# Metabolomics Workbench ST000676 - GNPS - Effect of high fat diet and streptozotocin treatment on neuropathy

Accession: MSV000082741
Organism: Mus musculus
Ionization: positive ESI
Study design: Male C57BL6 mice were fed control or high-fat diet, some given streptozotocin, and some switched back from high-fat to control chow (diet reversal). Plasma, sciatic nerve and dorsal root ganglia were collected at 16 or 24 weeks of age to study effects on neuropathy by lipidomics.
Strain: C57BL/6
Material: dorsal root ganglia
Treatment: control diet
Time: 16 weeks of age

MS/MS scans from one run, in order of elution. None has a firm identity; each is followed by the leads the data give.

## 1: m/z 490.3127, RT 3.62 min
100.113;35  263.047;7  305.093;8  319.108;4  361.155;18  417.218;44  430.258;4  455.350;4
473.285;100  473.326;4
Tentative composition C28H45NO4P+.

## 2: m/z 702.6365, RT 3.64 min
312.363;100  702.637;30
Formula candidates: C45H84NO4+ (score 0.14, explains 68%).

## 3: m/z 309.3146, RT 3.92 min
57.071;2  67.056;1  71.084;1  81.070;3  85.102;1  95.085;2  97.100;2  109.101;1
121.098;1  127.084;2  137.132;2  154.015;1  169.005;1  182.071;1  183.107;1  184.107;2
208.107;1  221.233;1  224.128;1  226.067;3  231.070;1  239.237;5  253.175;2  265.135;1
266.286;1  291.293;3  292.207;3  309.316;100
Tentative composition C21H41O+. This scan alone may not settle the call.

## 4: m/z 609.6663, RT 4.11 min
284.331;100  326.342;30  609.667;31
Formula candidates: C40H85N2O+ (score 0.30, explains 77%).

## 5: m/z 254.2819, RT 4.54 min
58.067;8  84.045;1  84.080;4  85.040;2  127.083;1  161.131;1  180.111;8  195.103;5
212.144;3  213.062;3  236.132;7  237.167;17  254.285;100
By mass alone: 84.080 C5H10N+. Commonly read as 84.080 (lysine or pipecolate immonium), though other structures fit.

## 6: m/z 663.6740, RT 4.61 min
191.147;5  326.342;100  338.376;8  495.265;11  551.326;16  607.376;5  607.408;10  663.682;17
Formula candidates: C43H87N2O2+ (score 0.11, explains 38%).

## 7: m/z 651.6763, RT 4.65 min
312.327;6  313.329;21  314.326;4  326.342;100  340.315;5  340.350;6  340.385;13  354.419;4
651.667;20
Possibly a dimer of the ion at 326.342. Formula candidates: C42H87N2O2+ (score 0.16, explains 32%).

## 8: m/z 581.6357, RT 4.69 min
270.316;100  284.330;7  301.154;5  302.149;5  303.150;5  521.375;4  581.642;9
Formula candidates: C38H81N2O+ (score 0.35, explains 57%).

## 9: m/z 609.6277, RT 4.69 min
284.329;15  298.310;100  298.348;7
Formula candidates: C39H81N2O2+ (score 0.15, explains 71%).

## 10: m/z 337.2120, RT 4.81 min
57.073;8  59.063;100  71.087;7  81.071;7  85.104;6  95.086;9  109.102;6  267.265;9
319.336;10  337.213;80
By mass alone: 109.102 C8H13+, 95.086 C7H11+.

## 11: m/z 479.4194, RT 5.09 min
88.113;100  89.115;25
By mass alone: 88.113 C5H14N+. Formula candidates: C29H55N2O3+ (score 0.15, explains 39%).

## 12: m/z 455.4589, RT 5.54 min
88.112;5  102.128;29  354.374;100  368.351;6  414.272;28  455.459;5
By mass alone: 102.128 C6H16N+. Formula candidates: C28H59N2O2+ (score 0.50, explains 67%).

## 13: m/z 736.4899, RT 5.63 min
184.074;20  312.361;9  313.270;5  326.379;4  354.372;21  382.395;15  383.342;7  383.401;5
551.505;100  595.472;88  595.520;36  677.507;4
Ion formula C41H71NO8P+; adduct and structure open. Class: Glycerophospholipids. This scan alone may not settle the call. Confidence 0.90.
Peak formulas, by exact mass: 184.074 = C5H15NO4P+; 312.361 = C21H46N+; 326.379 = C22H48N+; 354.372 = C23H48NO+; 595.472 = C39H63O4+ (C2H8NO4P lost)

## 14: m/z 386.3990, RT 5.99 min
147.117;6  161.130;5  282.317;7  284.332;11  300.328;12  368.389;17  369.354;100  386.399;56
Neutral losses: H2O to 368.389. By mass alone: 147.117 C11H15+.

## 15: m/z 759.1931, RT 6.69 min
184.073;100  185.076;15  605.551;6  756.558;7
Formula candidates: C31H39N2O18S+ (score 0.09, explains 45%).

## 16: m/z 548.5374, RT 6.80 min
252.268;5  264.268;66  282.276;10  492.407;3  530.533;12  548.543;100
Tentative composition C36H70NO2+. Another ion of the same compound would help confirm this. Confidence 0.73.
Peak formulas, by exact mass: 252.268 = C17H34N+; 264.268 = C18H34N+; 548.543 = C36H70NO2+ precursor

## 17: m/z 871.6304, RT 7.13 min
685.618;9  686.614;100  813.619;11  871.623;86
A weak lead: PS 42:3, C48H88NO10P, [M+H]+. What was isolated is the M+1 isotope of that ion. Confidence 0.75.

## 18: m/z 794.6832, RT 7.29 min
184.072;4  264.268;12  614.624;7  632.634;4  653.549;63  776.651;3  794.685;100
Tentative composition C48H92NO7+.

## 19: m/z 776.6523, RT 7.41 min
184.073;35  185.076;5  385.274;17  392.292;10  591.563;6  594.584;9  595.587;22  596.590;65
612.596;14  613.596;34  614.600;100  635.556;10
Neutral losses: C6H10O5 to 614.600, C6H12O6 to 596.590.
